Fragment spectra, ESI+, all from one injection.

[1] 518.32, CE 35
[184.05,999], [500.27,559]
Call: Composition C26H49NO7P+; not identified further. A better scan would help confirm this. Observed at 2159 s.

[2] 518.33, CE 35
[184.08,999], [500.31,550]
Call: Best ion formula, uncertain: C26H49NO7P+. A better scan would help confirm this. Observed at 2157 s.

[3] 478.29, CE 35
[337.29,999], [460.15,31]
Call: A weak lead: LPE 18:2, C23H44NO7P, [M+H]+. A better scan would help confirm this. Observed at 2228 s.

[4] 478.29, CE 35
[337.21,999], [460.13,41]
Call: Best ion formula, uncertain: C23H45NO7P+. A better scan would help confirm this. Observed at 2233 s.

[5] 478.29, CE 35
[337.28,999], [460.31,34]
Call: Best ion formula, uncertain: C23H45NO7P+. A better scan would help confirm this. Observed at 2230 s.

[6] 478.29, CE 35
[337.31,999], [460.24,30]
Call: Best ion formula, uncertain: C23H45NO7P+. A better scan would help confirm this. Observed at 2231 s.

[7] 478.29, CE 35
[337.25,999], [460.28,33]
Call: Best ion formula, uncertain: C23H45NO7P+. A better scan would help confirm this. Observed at 2222 s.

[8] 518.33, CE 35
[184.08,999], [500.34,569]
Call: Composition C26H49NO7P+; not identified further. A better scan would help confirm this. Observed at 2164 s.

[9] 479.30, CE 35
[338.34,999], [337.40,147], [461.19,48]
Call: Best ion formula, uncertain: C23H45NO7P+. The selected precursor is its M+1 isotope peak. Observed at 2230 s.

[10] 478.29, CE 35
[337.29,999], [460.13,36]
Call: A weak lead: LPE 18:2, C23H44NO7P, [M+H]+. A better scan would help confirm this. Observed at 2223 s.

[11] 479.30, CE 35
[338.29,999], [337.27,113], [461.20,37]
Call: Best ion formula, uncertain: C23H45NO7P+. The selected precursor is its M+1 isotope peak. Observed at 2229 s.

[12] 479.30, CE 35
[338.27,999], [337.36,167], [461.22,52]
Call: Best ion formula, uncertain: C23H45NO7P+. The selected precursor is its M+1 isotope peak. Observed at 2227 s.

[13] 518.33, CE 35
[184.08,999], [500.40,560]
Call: Composition C26H49NO7P+; not identified further. A better scan would help confirm this. Observed at 2156 s.

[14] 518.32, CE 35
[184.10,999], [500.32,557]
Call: Best ion formula, uncertain: C26H49NO7P+. A better scan would help confirm this. Observed at 2162 s.

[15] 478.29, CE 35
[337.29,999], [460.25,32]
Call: A weak lead: LPE 18:2, C23H44NO7P, [M+H]+. A better scan would help confirm this. Observed at 2226 s.

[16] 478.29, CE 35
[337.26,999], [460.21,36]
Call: Best ion formula, uncertain: C23H45NO7P+. Observed at 2225 s.

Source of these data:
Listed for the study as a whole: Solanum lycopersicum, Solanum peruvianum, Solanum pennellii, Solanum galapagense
Instrument: LTQ-FT (Thermo Fisher Scientific)
Sample: cultivar: LA3858; tissue: fruit; organism: Solanum peruvianum
Data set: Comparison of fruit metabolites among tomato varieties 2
